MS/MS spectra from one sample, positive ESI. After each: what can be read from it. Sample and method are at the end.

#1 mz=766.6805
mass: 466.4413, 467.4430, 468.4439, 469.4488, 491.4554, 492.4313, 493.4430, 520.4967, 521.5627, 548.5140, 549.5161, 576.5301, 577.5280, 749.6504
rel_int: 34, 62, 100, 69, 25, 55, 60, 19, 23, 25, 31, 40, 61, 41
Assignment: Tentative composition C47H90NO6+. What was isolated is the M+2 isotope of that ion. Retention 25.9 min.

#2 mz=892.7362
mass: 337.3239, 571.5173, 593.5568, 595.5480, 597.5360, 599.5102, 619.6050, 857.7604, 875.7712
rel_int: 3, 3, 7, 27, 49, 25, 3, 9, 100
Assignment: Tentative composition C57H98NO6+. Retention 25.9 min.

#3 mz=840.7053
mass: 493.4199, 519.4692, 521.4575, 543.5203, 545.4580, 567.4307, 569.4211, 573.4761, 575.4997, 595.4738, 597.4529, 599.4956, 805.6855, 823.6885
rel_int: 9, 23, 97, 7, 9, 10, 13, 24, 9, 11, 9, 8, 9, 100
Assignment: Tentative composition C53H94NO6+. A better scan would help confirm this. Confidence 0.77. Retention 26.0 min.
Assigned peaks: 521.4575 = C33H61O4+; 545.4580 = C35H61O4+; 569.4211 = C36H57O5+; 573.4761 = C36H63NO4+•; 595.4738 = C39H63O4+; 597.4529 = C38H61O5+

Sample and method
Organism: Homo sapiens
Sample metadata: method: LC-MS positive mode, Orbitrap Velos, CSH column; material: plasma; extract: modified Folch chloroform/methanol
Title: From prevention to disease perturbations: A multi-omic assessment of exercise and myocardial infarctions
